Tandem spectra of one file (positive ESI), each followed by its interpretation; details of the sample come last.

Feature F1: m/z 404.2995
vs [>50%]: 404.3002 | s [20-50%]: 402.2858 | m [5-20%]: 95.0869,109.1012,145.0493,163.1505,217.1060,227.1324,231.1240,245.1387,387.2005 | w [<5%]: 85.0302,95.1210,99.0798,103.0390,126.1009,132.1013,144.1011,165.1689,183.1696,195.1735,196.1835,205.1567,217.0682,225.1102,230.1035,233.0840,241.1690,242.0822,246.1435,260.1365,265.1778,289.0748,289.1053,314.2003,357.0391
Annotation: Fragments with one fitting formula: 95.0869 C7H11+, 85.0302 C4H5O2+. Eluted at 3.8 min.

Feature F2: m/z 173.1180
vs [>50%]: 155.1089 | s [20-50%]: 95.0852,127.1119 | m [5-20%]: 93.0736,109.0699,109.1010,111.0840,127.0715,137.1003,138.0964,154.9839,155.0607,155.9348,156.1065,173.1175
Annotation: Neutral losses: H2O to 155.1089, CH2O2 to 127.1119, CH2O2 + H2O to 109.1010. Ion formula probably C9H17O3+. A better scan would help confirm this. Eluted at 3.8 min.

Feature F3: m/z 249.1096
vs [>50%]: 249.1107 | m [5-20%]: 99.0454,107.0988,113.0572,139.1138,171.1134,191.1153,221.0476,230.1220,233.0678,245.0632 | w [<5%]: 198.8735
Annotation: Ion formula probably C12H18NaO4+. Another ion of the same compound would help confirm this. Eluted at 3.7 min.

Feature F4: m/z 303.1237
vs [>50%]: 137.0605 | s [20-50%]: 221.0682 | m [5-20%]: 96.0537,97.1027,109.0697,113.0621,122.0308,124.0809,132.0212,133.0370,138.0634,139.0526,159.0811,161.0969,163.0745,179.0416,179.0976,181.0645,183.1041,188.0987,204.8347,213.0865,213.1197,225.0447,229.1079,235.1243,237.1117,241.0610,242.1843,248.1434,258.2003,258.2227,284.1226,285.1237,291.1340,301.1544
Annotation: Ion formula probably C17H19O5+. Some main peaks are unassigned, so the spectrum may be mixed. Eluted at 3.5 min.

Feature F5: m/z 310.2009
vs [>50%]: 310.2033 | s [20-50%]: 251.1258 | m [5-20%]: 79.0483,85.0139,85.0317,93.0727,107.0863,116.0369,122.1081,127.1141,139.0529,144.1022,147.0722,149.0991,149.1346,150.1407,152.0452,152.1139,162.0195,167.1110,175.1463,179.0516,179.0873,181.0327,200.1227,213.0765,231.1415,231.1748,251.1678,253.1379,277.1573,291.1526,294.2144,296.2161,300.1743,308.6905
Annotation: Neutral losses: C3H9N to 251.1258. Ion formula probably C17H28NO4+. Eluted at 3.6 min.

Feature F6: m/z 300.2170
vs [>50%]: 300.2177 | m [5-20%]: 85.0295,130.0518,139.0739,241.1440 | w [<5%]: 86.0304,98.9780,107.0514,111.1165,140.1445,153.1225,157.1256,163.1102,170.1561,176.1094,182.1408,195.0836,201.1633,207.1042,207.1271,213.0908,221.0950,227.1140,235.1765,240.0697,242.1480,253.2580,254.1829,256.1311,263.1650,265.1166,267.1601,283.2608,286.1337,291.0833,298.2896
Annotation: Neutral losses: C3H9N to 241.1440. Ion formula probably C16H30NO4+. Eluted at 3.7 min.

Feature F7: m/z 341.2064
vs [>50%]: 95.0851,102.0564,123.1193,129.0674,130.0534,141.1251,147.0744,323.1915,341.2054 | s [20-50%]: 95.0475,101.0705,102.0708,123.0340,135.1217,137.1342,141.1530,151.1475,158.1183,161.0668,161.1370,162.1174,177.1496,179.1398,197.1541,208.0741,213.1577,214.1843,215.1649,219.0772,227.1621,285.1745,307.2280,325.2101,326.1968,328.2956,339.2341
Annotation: Ion formula probably C17H29N2O5+. Eluted at 3.8 min.

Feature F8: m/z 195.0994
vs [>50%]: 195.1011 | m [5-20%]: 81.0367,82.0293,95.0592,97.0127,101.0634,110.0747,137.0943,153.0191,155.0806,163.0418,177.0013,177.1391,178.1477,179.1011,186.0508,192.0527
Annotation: Ion formula probably C9H16NaO3+. A better scan would help confirm this. Eluted at 3.7 min.

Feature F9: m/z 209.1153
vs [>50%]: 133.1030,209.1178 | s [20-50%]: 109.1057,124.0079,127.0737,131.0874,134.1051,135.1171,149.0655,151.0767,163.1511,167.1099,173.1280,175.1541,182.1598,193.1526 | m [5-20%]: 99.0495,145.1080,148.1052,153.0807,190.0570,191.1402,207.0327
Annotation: Ion formula probably C12H17O3+. A better scan would help confirm this. Some main peaks are unassigned, so the spectrum may be mixed. Eluted at 3.6 min.

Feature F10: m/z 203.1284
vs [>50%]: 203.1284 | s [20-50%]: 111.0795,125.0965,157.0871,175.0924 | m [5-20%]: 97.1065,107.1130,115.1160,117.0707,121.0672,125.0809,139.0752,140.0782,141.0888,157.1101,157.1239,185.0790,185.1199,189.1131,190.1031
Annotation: Neutral losses: CH2O2 to 157.1239, C2H6O to 157.0871, C6H6 to 125.0809. Ion formula probably C10H19O4+. Eluted at 3.9 min.

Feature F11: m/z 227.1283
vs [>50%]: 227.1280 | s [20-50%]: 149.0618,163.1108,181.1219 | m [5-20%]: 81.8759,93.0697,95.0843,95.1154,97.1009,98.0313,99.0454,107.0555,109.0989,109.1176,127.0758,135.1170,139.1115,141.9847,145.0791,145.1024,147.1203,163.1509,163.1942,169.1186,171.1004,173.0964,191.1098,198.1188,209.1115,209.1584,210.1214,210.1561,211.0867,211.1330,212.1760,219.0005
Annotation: Neutral losses: CH2O2 to 181.1219, 3 H2O to 173.0964, CH2O2 + H2O to 163.1108. Ion formula probably C12H19O4+. Eluted at 3.7 min.

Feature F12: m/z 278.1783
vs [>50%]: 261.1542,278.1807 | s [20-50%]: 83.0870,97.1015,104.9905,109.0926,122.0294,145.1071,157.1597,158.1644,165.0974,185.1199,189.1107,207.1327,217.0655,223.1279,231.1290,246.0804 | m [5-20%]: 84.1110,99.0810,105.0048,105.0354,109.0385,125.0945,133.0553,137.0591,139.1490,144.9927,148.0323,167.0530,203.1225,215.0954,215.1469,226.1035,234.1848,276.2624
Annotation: Neutral losses: NH3 to 261.1542. Fragments with one fitting formula: 139.1490 C10H19+, 97.1015 C7H13+, 83.0870 C6H11+. Eluted at 3.7 min.

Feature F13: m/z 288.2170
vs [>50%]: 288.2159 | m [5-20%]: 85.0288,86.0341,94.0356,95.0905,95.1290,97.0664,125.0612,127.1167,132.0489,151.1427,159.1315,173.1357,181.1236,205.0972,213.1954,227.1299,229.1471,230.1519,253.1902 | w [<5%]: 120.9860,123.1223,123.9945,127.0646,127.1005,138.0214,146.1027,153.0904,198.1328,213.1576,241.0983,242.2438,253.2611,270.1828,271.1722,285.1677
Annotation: Ion formula probably C15H30NO4+. Eluted at 3.7 min.

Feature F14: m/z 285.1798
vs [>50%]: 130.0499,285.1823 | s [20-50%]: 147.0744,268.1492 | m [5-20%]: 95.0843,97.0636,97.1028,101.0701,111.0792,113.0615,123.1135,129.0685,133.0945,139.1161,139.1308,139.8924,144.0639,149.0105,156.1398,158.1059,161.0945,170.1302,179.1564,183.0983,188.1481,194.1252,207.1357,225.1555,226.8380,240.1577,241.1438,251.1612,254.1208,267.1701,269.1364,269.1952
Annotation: Neutral losses: H2O to 267.1701, CH3NO to 240.1577, C5H7NO3 to 156.1398. C14H25N2O4+; most likely C14H24N2O4 as [M+H]+. No structure assigned. Likely class: Carboxylic acids and derivatives. Eluted at 3.5 min.

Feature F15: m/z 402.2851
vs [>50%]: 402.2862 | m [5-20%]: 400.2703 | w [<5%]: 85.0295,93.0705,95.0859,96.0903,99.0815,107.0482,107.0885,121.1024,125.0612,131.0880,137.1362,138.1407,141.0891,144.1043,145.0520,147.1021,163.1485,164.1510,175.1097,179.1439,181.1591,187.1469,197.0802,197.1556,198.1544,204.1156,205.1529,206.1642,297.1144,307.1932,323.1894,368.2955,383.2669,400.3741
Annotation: Fragments with one fitting formula: 121.1024 C9H13+, 85.0295 C4H5O2+. Eluted at 3.7 min.

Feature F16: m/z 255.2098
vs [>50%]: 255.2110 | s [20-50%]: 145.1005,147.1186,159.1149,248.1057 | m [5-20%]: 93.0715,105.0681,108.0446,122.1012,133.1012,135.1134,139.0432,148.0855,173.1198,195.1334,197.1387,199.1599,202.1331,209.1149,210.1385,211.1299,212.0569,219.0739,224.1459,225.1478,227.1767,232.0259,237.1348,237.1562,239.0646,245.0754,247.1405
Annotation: Ion formula probably C19H27+. Another ion of the same compound would help confirm this. Eluted at 3.8 min.

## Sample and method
Species: Homo sapiens
Mass spectrometer: maXis
Time: Week 10
Material: skin swab, armpit
Method: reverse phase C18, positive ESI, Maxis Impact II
Clinical group: healthy
Project: Lululemon clothes study
MassIVE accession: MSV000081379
